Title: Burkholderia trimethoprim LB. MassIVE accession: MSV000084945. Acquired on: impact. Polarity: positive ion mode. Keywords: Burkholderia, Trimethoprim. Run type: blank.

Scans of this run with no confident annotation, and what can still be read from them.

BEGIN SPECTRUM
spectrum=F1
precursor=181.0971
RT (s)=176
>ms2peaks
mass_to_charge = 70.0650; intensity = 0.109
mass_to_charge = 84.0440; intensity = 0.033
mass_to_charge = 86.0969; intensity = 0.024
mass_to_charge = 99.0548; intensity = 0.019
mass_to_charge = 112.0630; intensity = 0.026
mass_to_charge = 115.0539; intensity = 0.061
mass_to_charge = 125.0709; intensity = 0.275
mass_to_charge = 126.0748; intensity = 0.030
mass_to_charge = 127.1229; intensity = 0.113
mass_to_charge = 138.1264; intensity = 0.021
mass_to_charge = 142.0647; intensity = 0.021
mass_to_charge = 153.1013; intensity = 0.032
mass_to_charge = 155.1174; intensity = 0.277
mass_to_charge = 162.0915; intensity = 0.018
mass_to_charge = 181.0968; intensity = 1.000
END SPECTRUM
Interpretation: The ion is C9H13N2O2+.

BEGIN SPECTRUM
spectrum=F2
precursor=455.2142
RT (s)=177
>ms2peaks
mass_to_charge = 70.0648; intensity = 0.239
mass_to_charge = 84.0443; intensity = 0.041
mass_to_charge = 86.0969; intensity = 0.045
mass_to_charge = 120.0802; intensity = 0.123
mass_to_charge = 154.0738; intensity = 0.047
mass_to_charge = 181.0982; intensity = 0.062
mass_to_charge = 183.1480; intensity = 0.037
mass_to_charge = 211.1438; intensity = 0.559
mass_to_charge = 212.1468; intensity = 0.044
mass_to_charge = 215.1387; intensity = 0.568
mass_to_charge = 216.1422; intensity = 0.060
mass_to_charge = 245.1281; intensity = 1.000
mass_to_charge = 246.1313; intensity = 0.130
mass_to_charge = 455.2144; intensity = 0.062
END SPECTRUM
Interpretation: The ion is C20H31N4O8+. A better scan would help confirm this. Confidence 0.93.
Annotated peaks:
455.2144 C20H31N4O8+ (precursor)
245.1281 C14H17N2O2+
215.1387 C10H19N2O3+
211.1438 C11H19N2O2+
120.0802 C8H10N+
86.0969 C5H12N+
84.0443 C4H6NO+
70.0648 C4H8N+

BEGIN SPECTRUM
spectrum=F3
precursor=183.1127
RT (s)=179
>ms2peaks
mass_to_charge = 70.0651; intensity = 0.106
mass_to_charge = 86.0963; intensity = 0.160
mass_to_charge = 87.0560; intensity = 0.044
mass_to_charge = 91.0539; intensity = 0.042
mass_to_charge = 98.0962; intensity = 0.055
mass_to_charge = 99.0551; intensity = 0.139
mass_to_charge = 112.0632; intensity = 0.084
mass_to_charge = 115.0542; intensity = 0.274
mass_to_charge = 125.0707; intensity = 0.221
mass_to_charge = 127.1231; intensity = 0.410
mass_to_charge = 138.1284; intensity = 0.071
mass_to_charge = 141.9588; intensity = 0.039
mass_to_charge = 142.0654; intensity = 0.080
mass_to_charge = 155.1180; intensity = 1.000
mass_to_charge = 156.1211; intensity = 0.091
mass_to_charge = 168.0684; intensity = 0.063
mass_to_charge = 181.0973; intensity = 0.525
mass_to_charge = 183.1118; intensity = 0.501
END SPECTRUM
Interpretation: Ion C9H15N2O2+, likely [M+H]+ of C9H14N2O2; structure open. Confidence 0.90.
Annotated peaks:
183.1118 C9H15N2O2+ (precursor)
155.1180 C8H15N2O+
127.1231 C7H15N2+
125.0707 C6H9N2O+
99.0551 C4H7N2O+
98.0962 C6H12N+
91.0539 C7H7+
87.0560 C3H7N2O+
86.0963 C5H12N+
70.0651 C4H8N+

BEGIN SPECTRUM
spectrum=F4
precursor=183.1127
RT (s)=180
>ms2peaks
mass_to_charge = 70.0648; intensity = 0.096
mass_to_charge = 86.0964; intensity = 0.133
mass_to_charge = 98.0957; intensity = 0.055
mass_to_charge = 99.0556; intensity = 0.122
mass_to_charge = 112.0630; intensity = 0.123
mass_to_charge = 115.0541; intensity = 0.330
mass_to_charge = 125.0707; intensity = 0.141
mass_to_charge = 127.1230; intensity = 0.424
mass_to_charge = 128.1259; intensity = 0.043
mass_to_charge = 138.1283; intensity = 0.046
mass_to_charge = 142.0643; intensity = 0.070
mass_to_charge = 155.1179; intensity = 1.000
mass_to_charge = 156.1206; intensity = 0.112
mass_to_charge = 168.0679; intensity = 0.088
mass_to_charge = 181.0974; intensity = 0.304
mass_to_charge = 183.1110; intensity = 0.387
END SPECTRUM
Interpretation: Ion C9H15N2O2+, likely [M+H]+ of C9H14N2O2; structure open. Confidence 0.78.
Ranked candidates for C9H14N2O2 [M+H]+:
Cyclo(dehydroala-Leu), C=C1NC(=O)C(CC(C)C)NC1=O 25%
Brevibactin B, CC=C1NC(=O)C(C(C)C)NC1=O 4%
other 71%
Annotated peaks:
183.1110 C9H15N2O2+ (precursor)
155.1179 C8H15N2O+
127.1230 C7H15N2+
125.0707 C6H9N2O+
99.0556 C4H7N2O+
98.0957 C6H12N+
86.0964 C5H12N+
70.0648 C4H8N+

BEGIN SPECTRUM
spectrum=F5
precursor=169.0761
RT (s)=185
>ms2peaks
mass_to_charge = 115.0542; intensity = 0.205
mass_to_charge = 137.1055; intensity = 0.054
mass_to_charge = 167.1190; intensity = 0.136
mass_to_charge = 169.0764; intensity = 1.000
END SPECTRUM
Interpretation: Tentatively Norharman, c1ccc2c(c1)[nH]c1cnccc12 or a related isomer (C11H8N2, [M+H]+). Confidence 0.59.
Ranked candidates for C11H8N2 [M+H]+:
Norharman, c1ccc2c(c1)[nH]c1cnccc12 46%
5-Carboline, c1ccc2c(c1)[nH]c1ccncc12 5%
Carboline, c1ccc2c(c1)[nH]c1ncccc12 3%
other 46%
Annotated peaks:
169.0764 C11H9N2+ (precursor)
115.0542 C9H7+

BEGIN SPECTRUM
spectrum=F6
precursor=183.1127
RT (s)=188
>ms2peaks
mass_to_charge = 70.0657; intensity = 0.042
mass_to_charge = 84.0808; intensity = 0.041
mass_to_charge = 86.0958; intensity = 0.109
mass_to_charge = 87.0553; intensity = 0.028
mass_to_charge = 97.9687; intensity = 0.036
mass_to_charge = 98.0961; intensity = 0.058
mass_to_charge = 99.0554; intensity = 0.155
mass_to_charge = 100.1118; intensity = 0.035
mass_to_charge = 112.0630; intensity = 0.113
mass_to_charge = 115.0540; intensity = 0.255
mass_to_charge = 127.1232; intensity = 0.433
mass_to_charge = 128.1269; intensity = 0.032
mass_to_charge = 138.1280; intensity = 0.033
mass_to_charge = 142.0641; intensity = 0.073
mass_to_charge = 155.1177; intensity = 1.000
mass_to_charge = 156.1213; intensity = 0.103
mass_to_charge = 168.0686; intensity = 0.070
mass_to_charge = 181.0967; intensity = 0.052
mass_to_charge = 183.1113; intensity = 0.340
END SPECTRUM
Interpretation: Ion C9H15N2O2+, likely [M+H]+ of C9H14N2O2; structure open. Confidence 0.79.
Ranked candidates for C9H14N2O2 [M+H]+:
Cyclo(dehydroala-Leu), C=C1NC(=O)C(CC(C)C)NC1=O 25%
Brevibactin B, CC=C1NC(=O)C(C(C)C)NC1=O 4%
other 71%
Annotated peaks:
183.1113 C9H15N2O2+ (precursor)
155.1177 C8H15N2O+
127.1232 C7H15N2+
99.0554 C4H7N2O+
98.0961 C6H12N+
86.0958 C5H12N+
84.0808 C5H10N+
70.0657 C4H8N+

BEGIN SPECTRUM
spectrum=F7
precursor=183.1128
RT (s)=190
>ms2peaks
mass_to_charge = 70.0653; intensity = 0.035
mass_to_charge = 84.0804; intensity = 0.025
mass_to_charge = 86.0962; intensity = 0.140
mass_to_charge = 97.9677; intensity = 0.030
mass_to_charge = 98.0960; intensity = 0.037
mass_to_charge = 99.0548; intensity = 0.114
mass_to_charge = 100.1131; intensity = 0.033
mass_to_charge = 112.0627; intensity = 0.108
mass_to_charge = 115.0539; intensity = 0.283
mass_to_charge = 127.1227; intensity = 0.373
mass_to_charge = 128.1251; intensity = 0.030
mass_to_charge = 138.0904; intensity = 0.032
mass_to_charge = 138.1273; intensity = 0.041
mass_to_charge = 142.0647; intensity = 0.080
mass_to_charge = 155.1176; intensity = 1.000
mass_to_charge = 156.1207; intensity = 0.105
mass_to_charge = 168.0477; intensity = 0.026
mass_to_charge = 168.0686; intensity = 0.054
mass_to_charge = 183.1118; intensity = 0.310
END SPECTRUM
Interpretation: Ion C9H15N2O2+, likely [M+H]+ of C9H14N2O2; structure open. Confidence 0.79.
Ranked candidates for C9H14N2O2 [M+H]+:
Cyclo(dehydroala-Leu), C=C1NC(=O)C(CC(C)C)NC1=O 25%
Brevibactin B, CC=C1NC(=O)C(C(C)C)NC1=O 4%
other 71%
Annotated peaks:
183.1118 C9H15N2O2+ (precursor)
155.1176 C8H15N2O+
127.1227 C7H15N2+
99.0548 C4H7N2O+
86.0962 C5H12N+

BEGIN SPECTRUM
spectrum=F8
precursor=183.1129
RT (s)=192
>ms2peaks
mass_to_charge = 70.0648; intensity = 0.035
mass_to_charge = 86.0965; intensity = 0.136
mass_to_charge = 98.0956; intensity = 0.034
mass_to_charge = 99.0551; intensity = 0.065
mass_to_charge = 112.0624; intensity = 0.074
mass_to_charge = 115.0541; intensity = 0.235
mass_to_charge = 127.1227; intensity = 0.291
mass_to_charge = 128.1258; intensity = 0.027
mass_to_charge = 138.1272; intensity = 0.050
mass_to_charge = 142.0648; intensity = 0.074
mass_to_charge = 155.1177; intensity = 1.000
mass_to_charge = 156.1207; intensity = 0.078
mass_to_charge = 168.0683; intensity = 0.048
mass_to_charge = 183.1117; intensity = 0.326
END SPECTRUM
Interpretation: Ion C9H15N2O2+, likely [M+H]+ of C9H14N2O2; structure open. Confidence 0.79.
Ranked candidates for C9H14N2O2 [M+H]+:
Cyclo(dehydroala-Leu), C=C1NC(=O)C(CC(C)C)NC1=O 25%
Brevibactin B, CC=C1NC(=O)C(C(C)C)NC1=O 4%
other 71%
Annotated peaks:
183.1117 C9H15N2O2+ (precursor)
155.1177 C8H15N2O+
127.1227 C7H15N2+
99.0551 C4H7N2O+
86.0965 C5H12N+
